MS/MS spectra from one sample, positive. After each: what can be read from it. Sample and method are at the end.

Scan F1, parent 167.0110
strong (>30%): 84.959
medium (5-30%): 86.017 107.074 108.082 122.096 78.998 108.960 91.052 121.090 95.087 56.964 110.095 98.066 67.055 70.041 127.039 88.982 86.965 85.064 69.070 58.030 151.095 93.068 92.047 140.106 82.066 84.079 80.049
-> Unassigned. RT = 668 s

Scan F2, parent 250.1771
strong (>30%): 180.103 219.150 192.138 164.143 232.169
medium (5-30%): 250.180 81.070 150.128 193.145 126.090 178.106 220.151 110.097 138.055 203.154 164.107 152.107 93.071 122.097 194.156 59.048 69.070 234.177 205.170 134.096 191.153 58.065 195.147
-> Tentative composition C15H24NO2+. RT = 669 s.
Peak formulas, by exact mass: m/z 58.065 C3H8N+; m/z 59.048 C3H7O+; m/z 69.070 C5H9+; m/z 81.070 C6H9+; m/z 93.071 C7H9+; m/z 110.097 C7H12N+; m/z 122.097 C8H12N+; m/z 134.096 C9H12N+; m/z 138.055 C7H8NO2+; m/z 150.128 C10H16N+; m/z 152.107 C9H14NO+; m/z 164.107 C10H14NO+; m/z 164.143 C11H18N+; m/z 180.103 C10H14NO2+; m/z 192.138 C12H18NO+; m/z 193.145 C12H19NO+•; m/z 232.169 C15H22NO+; m/z 250.180 C15H24NO2+ (precursor)
Ranked candidates: 0.07 C=C1C(=O)OC2CC3(C)CCCC(=C)C3CC12 as [M+NH4]+; 0.04 CC=CCCCCC1=C(C)C(=O)N2CCCC2O1 as [M+H]+; 0.89 something else

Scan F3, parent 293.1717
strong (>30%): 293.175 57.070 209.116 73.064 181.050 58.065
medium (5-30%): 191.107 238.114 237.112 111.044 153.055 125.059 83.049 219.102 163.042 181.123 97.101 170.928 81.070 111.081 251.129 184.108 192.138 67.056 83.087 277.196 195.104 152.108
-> Tentative composition C17H25O4+. A better scan would help confirm this. RT = 671 s.
Peak formulas, by exact mass: m/z 57.070 C4H9+; m/z 73.064 C4H9O+; m/z 81.070 C6H9+; m/z 83.049 C5H7O+; m/z 83.087 C6H11+; m/z 97.101 C7H13+; m/z 111.044 C6H7O2+; m/z 111.081 C7H11O+; m/z 125.059 C7H9O2+; m/z 153.055 C8H9O3+; m/z 181.050 C9H9O4+; m/z 181.123 C11H17O2+; m/z 191.107 C12H15O2+; m/z 209.116 C12H17O3+; m/z 219.102 C13H15O3+; m/z 237.112 C13H17O4+; m/z 251.129 C14H19O4+; m/z 293.175 C17H25O4+ (precursor)

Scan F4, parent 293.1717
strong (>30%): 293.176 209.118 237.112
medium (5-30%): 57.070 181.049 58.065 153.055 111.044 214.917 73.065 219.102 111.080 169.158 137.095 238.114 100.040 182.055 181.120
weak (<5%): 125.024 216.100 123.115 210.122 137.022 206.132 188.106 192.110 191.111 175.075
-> Tentative composition C17H25O4+. RT = 673 s.
Peak formulas, by exact mass: m/z 57.070 C4H9+; m/z 73.065 C4H9O+; m/z 111.044 C6H7O2+; m/z 111.080 C7H11O+; m/z 125.024 C6H5O3+; m/z 153.055 C8H9O3+; m/z 169.158 C11H21O+; m/z 175.075 C11H11O2+; m/z 181.049 C9H9O4+; m/z 209.118 C12H17O3+; m/z 219.102 C13H15O3+; m/z 237.112 C13H17O4+; m/z 293.176 C17H25O4+ (precursor)

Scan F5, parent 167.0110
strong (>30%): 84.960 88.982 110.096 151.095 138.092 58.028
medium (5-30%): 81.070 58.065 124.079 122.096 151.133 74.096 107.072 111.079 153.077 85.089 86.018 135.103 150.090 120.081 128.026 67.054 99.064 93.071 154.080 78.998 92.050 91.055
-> By mass alone: 58.028 C2H4NO+. RT = 673 s

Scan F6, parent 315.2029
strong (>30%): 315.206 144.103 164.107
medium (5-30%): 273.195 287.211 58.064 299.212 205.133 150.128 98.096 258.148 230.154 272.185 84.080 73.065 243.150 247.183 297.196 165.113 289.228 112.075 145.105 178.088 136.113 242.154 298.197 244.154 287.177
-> Tentative formulas, best first: C19H27N2O2+ 0.48. Neutral losses: H2O to 297.196, CO to 287.211, C2H2O to 273.195. By mass alone: 164.107 C10H14NO+, 150.128 C10H16N+, 144.103 C7H14NO2+, 98.096 C6H12N+, 84.080 C5H10N+, 73.065 C4H9O+, 58.064 C3H8N+. RT = 674 s

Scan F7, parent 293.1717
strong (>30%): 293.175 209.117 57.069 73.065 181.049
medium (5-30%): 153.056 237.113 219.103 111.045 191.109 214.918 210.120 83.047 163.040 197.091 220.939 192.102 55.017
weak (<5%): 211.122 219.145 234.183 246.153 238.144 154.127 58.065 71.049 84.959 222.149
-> Tentative composition C17H25O4+. A better scan would help confirm this. RT = 679 s.
Peak formulas, by exact mass: m/z 55.017 C3H3O+; m/z 57.069 C4H9+; m/z 71.049 C4H7O+; m/z 73.065 C4H9O+; m/z 111.045 C6H7O2+; m/z 163.040 C9H7O3+; m/z 181.049 C9H9O4+; m/z 209.117 C12H17O3+; m/z 237.113 C13H17O4+; m/z 293.175 C17H25O4+ (precursor)

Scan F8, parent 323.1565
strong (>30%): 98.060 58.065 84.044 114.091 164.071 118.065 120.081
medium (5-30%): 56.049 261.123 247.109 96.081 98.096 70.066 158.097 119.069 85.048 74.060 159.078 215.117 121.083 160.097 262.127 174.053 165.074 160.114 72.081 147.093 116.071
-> Tentative formulas, best first: C16H23N2O5+ 0.20. Neutral losses: C8H13NO5 to 120.081. By mass alone: 160.097 C7H14NO3+, 158.097 C11H12N+, 120.081 C8H10N+, 118.065 C8H8N+, 116.071 C5H10NO2+, 114.091 C6H12NO+, 98.096 C6H12N+, 98.060 C5H8NO+, 96.081 C6H10N+, 84.044 C4H6NO+, 74.060 C3H8NO+, 72.081 C4H10N+, 70.066 C4H8N+, 58.065 C3H8N+, 56.049 C3H6N+. RT = 681 s

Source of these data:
Organism or sample type: Streptomyces sp.
Preparation in this study: Extracts of broth and mycelium from cultures in medium A and GYM, some with XAD resin; Agilent 6550 Q-TOF LC-MS; data converted to mzXML.
Study design: An endophytic Streptomyces strain from Citrus was cultured in two media and analysed by LC-MS for molecular networking. Culture broth (Meio) and mycelium (Micelio) extracts, some with XAD resin, were compared.
Material: mycelium
Strain: CBMAI 2043
Title: Endophytic Streptomyces sp. CBMAI 2043
MassIVE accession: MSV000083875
